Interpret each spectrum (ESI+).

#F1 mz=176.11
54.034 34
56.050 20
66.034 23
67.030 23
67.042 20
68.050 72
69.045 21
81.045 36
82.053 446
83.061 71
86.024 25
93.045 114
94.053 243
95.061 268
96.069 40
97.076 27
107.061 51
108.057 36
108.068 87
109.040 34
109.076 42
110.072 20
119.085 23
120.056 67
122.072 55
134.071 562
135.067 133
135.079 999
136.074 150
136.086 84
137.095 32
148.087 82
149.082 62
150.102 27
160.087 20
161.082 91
Unknown. tR 604 s.

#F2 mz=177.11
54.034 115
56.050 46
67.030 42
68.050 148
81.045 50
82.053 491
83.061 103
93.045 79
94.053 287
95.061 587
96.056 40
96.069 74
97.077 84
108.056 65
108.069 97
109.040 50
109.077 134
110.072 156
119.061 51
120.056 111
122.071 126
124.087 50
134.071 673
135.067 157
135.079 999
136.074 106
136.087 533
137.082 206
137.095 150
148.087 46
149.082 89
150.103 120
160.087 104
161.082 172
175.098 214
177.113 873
By mass alone: 109.077 C6H9N2+, 97.077 C5H9N2+, 95.061 C5H7N2+, 83.061 C4H7N2+, 68.050 C4H6N+, 54.034 C3H4N+. tR 604 s.

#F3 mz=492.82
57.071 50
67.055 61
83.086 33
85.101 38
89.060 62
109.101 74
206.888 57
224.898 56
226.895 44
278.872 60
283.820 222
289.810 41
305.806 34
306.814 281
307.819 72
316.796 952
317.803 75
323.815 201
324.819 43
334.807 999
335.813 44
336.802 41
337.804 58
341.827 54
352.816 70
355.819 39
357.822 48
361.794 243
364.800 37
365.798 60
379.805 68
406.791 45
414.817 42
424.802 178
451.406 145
Likely inorganic or metal-containing ion. tR 605 s.

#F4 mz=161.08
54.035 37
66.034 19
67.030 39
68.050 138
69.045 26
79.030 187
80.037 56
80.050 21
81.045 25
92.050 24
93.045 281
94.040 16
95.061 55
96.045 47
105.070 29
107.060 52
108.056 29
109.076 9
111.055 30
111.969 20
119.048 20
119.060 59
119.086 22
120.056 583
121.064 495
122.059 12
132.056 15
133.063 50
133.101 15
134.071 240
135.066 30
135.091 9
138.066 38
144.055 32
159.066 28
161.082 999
By mass alone: 107.060 C6H7N2+, 95.061 C5H7N2+, 93.045 C5H5N2+, 79.030 C4H3N2+, 68.050 C4H6N+, 67.030 C3H3N2+, 54.035 C3H4N+. tR 605 s.

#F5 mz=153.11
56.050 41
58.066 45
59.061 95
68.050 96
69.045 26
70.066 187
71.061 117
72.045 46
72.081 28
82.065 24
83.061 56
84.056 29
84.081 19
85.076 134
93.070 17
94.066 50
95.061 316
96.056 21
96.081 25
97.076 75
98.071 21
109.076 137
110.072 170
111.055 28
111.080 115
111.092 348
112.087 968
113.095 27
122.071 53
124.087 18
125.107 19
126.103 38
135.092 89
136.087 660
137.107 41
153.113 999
By mass alone: 85.076 C4H9N2+, 71.061 C3H7N2+, 70.066 C4H8N+, 59.061 C2H7N2+. Commonly read as 70.066 (proline immonium), though other structures fit. tR 605 s.

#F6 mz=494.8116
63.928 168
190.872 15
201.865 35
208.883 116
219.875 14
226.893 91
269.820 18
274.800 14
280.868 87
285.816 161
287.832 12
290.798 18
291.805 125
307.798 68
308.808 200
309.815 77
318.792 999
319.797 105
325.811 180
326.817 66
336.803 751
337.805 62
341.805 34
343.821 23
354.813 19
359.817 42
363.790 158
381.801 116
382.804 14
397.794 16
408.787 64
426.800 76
Likely inorganic or metal-containing ion. tR 606 s.

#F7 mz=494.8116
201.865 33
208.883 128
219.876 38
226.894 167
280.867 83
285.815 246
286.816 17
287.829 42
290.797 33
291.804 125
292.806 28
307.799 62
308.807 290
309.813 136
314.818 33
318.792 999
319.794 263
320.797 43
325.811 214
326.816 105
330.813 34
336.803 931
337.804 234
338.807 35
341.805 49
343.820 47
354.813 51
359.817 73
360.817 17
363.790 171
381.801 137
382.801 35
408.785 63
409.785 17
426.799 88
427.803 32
Likely inorganic or metal-containing ion. tR 606 s.

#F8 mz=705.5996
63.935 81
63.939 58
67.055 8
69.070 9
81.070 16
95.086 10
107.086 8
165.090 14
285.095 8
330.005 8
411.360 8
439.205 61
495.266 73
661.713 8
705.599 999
By mass alone: 107.086 C8H11+, 95.086 C7H11+, 81.070 C6H9+, 69.070 C5H9+, 67.055 C5H7+. tR 606 s.

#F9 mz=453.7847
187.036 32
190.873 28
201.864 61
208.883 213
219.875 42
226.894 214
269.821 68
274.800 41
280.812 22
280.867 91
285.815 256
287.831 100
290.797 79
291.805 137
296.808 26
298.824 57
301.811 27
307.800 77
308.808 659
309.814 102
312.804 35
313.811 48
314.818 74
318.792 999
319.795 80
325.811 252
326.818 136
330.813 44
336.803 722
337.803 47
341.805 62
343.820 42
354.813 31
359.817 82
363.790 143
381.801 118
Likely inorganic or metal-containing ion. tR 606 s.

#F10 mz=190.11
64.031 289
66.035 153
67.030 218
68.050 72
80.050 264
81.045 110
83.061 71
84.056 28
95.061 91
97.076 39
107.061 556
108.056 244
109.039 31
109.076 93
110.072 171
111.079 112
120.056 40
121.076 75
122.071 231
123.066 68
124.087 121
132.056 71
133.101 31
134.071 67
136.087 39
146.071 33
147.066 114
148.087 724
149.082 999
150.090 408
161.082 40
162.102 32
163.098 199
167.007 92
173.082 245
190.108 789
By mass alone: 148.087 C8H10N3+, 134.071 C7H8N3+, 132.056 C7H6N3+, 121.076 C7H9N2+, 109.076 C6H9N2+, 107.061 C6H7N2+, 95.061 C5H7N2+, 83.061 C4H7N2+, 81.045 C4H5N2+, 68.050 C4H6N+, 67.030 C3H3N2+. tR 607 s.

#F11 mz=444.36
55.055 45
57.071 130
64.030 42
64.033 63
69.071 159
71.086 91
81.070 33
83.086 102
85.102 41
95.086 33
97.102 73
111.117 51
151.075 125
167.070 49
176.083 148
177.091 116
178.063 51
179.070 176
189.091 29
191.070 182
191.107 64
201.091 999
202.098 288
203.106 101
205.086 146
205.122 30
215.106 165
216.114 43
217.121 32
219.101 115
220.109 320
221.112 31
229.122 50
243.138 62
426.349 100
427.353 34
By mass alone: 111.117 C8H15+, 97.102 C7H13+, 83.086 C6H11+, 71.086 C5H11+, 69.071 C5H9+, 57.071 C4H9+. tR 607 s.

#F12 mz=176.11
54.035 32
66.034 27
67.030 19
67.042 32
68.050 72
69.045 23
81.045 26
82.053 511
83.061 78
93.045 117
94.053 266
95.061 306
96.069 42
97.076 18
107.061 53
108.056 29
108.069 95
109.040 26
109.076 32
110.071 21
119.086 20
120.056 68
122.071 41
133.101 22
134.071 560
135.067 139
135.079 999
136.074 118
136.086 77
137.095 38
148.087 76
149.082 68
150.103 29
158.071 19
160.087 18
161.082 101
Not annotated. tR 608 s.

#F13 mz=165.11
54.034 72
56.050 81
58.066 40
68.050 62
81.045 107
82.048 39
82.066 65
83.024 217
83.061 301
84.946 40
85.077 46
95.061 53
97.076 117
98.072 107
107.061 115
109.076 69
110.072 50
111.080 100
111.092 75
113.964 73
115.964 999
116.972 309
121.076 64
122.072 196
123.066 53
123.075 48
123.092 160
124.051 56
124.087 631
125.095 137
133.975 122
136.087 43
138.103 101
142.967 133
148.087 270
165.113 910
By mass alone: 111.092 C6H11N2+, 97.076 C5H9N2+, 83.061 C4H7N2+, 82.066 C5H8N+, 68.050 C4H6N+, 56.050 C3H6N+, 54.034 C3H4N+. tR 608 s.

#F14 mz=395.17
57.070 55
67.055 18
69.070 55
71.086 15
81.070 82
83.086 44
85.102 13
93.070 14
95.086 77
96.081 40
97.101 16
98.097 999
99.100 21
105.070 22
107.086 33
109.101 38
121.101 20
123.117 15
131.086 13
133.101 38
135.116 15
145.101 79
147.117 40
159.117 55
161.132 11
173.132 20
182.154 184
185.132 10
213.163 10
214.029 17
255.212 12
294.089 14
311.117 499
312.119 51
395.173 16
By mass alone: 159.117 C12H15+, 145.101 C11H13+, 98.097 C6H12N+, 95.086 C7H11+, 81.070 C6H9+, 69.070 C5H9+, 57.070 C4H9+. tR 608 s.

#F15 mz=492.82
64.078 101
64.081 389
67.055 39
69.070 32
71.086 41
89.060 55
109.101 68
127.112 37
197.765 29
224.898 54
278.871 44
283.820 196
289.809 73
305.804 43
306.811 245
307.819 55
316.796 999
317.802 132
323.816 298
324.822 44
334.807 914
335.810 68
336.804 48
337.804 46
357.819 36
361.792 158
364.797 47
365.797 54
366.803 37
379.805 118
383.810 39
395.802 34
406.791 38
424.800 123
Likely inorganic or metal-containing ion. tR 608 s.

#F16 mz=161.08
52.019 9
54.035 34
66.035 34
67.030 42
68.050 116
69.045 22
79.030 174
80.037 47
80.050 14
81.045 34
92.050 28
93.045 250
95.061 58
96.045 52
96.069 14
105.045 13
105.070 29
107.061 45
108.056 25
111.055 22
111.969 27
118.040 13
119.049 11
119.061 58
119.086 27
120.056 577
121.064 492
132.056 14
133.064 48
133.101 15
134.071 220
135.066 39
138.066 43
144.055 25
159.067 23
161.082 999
By mass alone: 107.061 C6H7N2+, 95.061 C5H7N2+, 93.045 C5H5N2+, 81.045 C4H5N2+, 68.050 C4H6N+, 67.030 C3H3N2+, 66.035 C4H4N+, 54.035 C3H4N+. tR 609 s.

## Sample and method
Source: Euphorbiaceae
Instrument: Q-Exactive Plus
Preparation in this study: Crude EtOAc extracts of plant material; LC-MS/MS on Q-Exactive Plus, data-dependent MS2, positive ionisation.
Method: Q-Exactive Plus, ddMS2, positive mode
Material: plant crude extract
Extract: ethyl acetate
Setting: New Caledonia
Title: New Caledonian Euphorbiaceae part2
Repository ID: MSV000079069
